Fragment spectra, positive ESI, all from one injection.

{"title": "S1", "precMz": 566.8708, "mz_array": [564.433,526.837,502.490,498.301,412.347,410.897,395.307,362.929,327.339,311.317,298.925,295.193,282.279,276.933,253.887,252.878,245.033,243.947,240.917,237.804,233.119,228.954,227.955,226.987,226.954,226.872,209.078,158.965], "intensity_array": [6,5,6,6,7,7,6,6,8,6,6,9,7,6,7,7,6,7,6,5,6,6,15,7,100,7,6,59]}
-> Likely inorganic or metal-containing ion. tR 10.0 min.

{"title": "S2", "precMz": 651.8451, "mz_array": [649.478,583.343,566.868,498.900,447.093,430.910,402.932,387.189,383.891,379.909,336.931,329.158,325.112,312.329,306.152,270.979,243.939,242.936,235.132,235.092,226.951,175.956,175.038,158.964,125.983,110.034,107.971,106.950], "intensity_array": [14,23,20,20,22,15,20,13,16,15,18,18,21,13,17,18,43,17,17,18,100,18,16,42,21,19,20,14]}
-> Likely inorganic or metal-containing ion. tR 10.3 min.

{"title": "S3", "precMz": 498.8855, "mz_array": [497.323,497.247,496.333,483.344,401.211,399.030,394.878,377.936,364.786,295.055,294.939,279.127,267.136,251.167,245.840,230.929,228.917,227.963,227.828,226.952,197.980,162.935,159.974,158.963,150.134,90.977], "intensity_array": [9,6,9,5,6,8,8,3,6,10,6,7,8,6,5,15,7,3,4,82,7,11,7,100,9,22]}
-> Likely inorganic or metal-containing ion. tR 10.3 min.

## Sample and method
Source: Porites compressa
MS platform: maXis
Study design: Coral samples collected for a workshop demonstration of mass spectrometry data analysis. Bleached Porites compressa samples were analysed, with no defined experimental comparison.
Run details: health: bleached; material: coral; method: maXis
Data set: Coral Workshop Data Hawaii Institute of Marine Biology
